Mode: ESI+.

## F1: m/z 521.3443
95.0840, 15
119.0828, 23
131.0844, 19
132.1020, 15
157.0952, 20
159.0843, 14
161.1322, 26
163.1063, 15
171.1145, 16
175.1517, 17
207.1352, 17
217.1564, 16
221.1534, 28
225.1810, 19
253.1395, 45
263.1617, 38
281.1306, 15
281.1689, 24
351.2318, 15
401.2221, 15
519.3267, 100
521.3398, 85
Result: Small ions: 161.1322 C12H17+, 132.1020 C6H14NO2+. Observed at 508 s.

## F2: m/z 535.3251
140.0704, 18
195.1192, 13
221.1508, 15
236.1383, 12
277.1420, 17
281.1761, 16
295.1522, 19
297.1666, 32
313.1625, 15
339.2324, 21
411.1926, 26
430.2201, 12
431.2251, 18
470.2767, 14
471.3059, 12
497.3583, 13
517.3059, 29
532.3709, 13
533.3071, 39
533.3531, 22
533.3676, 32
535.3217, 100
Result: Small ions: 140.0704 C7H10NO2+. Observed at 464 s.

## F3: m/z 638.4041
116.0492, 18 (C8H6N+)
133.1069, 8
134.0595, 86 (C8H8NO+)
135.0663, 9
152.0698, 100 (C8H10NO2+)
153.0724, 9
163.1149, 6
163.1464, 6
168.1033, 9
169.1183, 10
187.1463, 10
199.1475, 6 (C15H19+)
205.1562, 9
231.1367, 8 (C15H19O2+)
339.2527, 7 (C20H35O4+)
355.2090, 6 (C19H31O6+)
390.2574, 5
412.2867, 5
464.9067, 6
469.3316, 14 (C33H43NO+•)
487.3430, 9
638.4115, 12
Result: Tentative composition C38H56NO7+. Estimated probability 0.70. Observed at 527 s.

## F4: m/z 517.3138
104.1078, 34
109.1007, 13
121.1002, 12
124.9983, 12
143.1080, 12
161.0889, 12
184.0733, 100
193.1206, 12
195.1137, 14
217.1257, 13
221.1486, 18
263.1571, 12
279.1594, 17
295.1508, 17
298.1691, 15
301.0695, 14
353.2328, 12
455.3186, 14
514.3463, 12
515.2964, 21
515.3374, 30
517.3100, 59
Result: Small ions: 121.1002 C9H13+, 109.1007 C8H13+. Observed at 530 s.

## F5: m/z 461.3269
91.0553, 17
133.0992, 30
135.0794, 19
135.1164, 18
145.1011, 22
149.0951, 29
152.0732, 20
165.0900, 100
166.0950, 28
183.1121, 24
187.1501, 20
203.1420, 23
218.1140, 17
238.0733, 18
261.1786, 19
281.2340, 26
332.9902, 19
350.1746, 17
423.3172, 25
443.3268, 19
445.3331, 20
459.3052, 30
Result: Small ions: 149.0951 C10H13O+, 145.1011 C11H13+, 135.1164 C10H15+. Observed at 541 s.

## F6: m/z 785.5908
135.1185, 4
168.1030, 3
175.1483, 4
181.1217, 4 (C11H17O2+)
187.1480, 3
209.1548, 3
215.1797, 4
221.1557, 4
243.2123, 4
247.1694, 3
261.1840, 4
321.2538, 4
339.2638, 10
340.2724, 3
355.2615, 7 (C24H35O2+)
357.2779, 100 (C24H37O2+)
358.2803, 25
359.2813, 6
373.2728, 5 (C24H37O3+)
375.2854, 6
376.2890, 3
393.2550, 3
Result: Composition C48H81O8+; not identified further. This scan alone may not settle the call. Estimated probability 0.98. Observed at 505 s.
Possible structures for C24H40O4 [2M+H]+ (probability): Hyodeoxycholic acid, CC(CCC(=O)O)C1CCC2C3CC(O)C4CC(O)CCC4(C)C3CCC12C 0.07; ChenoDeoxyCholic acid, CC(CCC(=O)O)C1CCC2C3C(O)CC4CC(O)CCC4(C)C3CCC12C 0.06; Deoxycholic acid, CC(CCC(=O)O)C1CCC2C3CCC4CC(O)CCC4(C)C3CC(O)C12C 0.04; none of these 0.83

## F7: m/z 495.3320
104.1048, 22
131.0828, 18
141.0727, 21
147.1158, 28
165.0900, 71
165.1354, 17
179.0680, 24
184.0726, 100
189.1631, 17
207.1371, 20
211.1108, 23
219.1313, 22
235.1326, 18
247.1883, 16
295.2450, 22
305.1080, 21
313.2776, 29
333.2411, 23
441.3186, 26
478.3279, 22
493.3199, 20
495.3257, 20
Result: Small ions: 147.1158 C11H15+. Observed at 546 s.

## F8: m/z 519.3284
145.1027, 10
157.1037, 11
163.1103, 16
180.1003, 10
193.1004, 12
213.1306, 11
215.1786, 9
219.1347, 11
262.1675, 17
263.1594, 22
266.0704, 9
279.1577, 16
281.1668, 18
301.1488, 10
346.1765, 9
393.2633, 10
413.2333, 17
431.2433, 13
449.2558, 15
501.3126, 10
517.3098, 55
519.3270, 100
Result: Tentative composition C28H48NaO7+. Observed at 465 s.

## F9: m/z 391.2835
119.0849, 22 (C9H11+)
133.1003, 26 (C10H13+)
145.0999, 89 (C11H13+)
147.1161, 100 (C11H15+)
149.1316, 32 (C11H17+)
159.1153, 37 (C12H15+)
161.1319, 39 (C12H17+)
173.1312, 20 (C13H17+)
197.1328, 24
199.1467, 50 (C15H19+)
201.1630, 30 (C15H21+)
211.1476, 19 (C16H19+)
213.1625, 55 (C16H21+)
215.1780, 30 (C16H23+)
309.2560, 83 (C23H33+)
310.2577, 40
325.2523, 65 (C23H33O+)
326.2538, 22
335.2369, 21
353.2468, 28
355.2610, 44 (C24H35O2+)
371.2568, 19
Result: Tentatively 12-Ketolithocholic acid, CC(CCC(=O)O)C1CCC2C3CCC4CC(O)CCC4(C)C3CC(=O)C12C (C24H38O4, [M+H]+). Class: Steroids and steroid derivatives. Estimated probability 0.51. Observed at 479 s.
Possible structures for C24H38O4 [M+H]+ (probability): 12-Ketolithocholic acid, CC(CCC(=O)O)C1CCC2C3CCC4CC(O)CCC4(C)C3CC(=O)C12C 0.51; 7beta-Hydroxy-12-oxo-5beta-cholan-24-oic Acid, CC(CCC(=O)O)C1CCC2C3C(O)CC4CCCCC4(C)C3CC(=O)C12C 0.04; none of these 0.45

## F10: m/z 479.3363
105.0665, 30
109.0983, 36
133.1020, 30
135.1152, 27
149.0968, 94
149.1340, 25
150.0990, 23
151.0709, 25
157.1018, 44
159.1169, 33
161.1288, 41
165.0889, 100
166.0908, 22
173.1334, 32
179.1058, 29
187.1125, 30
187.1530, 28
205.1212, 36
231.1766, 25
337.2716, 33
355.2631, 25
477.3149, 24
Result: Not annotated. Observed at 526 s.

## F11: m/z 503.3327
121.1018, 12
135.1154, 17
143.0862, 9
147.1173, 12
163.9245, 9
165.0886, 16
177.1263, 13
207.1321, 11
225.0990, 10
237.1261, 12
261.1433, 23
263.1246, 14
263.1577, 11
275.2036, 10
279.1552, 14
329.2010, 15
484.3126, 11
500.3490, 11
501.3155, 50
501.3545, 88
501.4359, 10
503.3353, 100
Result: Tentative composition C28H48NaO6+. Observed at 560 s.

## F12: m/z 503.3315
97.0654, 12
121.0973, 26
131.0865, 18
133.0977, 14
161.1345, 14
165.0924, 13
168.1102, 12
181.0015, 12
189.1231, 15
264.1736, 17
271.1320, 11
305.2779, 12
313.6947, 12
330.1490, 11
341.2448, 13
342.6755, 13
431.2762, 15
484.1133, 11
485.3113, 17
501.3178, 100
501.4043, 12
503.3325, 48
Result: Tentative composition C28H48NaO6+. This scan alone may not settle the call. Observed at 549 s.

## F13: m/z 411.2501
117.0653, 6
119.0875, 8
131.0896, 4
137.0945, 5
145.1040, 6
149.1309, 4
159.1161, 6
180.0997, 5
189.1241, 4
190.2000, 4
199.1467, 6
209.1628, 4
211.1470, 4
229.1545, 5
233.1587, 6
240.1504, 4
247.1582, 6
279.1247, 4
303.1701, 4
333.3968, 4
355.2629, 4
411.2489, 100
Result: Tentative composition C24H36NaO4+. This scan alone may not settle the call. Observed at 478 s.

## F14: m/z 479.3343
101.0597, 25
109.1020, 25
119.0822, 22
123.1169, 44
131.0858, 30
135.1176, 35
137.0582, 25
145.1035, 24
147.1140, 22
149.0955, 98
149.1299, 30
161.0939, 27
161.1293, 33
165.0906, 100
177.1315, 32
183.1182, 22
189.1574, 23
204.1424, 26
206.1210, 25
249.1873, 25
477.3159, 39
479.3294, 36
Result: Small ions: 165.0906 C10H13O2+, 149.0955 C10H13O+, 123.1169 C9H15+, 101.0597 C5H9O2+. Observed at 529 s.

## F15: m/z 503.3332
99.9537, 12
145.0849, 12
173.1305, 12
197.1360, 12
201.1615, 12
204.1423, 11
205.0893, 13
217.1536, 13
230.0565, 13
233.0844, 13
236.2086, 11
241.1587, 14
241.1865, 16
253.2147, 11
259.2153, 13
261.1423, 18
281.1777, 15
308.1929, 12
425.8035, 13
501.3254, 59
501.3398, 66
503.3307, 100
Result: Tentative composition C28H48NaO6+. This scan alone may not settle the call. Some main peaks are unassigned, so the spectrum may be mixed. Observed at 550 s.

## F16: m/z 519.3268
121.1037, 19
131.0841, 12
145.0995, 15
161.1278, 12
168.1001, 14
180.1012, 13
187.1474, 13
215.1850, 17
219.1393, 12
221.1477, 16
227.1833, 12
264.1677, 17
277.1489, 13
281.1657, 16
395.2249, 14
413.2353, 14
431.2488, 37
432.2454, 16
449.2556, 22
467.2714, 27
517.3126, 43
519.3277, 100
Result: Small ions: 161.1278 C7H17N2O2+. Observed at 464 s.

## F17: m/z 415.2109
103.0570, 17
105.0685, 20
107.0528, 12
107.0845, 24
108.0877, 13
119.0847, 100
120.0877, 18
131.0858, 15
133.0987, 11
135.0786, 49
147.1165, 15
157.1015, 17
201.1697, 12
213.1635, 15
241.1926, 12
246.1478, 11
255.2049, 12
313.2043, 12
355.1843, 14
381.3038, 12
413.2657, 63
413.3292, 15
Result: Tentative composition C24H31O6+. Some main peaks are unassigned, so the spectrum may be mixed. Observed at 483 s.

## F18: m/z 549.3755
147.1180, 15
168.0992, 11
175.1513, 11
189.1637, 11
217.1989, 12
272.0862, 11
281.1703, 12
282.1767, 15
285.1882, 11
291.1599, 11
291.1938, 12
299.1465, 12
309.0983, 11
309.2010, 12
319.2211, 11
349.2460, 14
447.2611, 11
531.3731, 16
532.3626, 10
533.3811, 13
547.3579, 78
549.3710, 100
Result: Not annotated. Observed at 535 s.

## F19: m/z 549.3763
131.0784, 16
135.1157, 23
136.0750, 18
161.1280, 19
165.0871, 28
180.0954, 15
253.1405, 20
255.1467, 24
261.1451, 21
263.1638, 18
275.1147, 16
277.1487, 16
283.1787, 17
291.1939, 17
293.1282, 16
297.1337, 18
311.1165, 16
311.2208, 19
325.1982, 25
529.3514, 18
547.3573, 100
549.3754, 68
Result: Small ions: 161.1280 C7H17N2O2+, 136.0750 C8H10NO+. Observed at 558 s.

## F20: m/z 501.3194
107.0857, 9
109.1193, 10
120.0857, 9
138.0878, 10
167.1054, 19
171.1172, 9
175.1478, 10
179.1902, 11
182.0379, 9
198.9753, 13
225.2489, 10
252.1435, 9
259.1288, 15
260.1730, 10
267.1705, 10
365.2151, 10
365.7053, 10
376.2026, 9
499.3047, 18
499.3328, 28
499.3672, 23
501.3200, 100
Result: Tentative composition C30H45O6+. Observed at 551 s.

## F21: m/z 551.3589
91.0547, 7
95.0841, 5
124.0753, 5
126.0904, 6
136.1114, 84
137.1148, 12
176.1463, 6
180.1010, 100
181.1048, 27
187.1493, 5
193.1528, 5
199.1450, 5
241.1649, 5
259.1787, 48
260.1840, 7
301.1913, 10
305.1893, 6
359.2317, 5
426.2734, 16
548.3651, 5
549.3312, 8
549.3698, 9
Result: Small ions: 136.1114 C9H14N+, 126.0904 C7H12NO+. Observed at 497 s.

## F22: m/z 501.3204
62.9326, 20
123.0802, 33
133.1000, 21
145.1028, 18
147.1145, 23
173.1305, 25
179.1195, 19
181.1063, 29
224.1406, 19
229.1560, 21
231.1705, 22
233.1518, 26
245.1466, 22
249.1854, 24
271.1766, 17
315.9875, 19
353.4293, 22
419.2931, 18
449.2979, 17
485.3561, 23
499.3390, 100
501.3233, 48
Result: Tentative composition C30H45O6+. Some main peaks are unassigned, so the spectrum may be mixed. Observed at 516 s.

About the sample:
Listed for the study as a whole: Homo sapiens, Rattus norvegicus
Acquired on: maXis
Preparation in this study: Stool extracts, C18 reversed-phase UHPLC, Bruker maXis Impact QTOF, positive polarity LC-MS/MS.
Material: stool
Method: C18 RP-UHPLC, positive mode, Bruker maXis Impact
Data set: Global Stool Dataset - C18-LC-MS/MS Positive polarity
Keywords: Stool
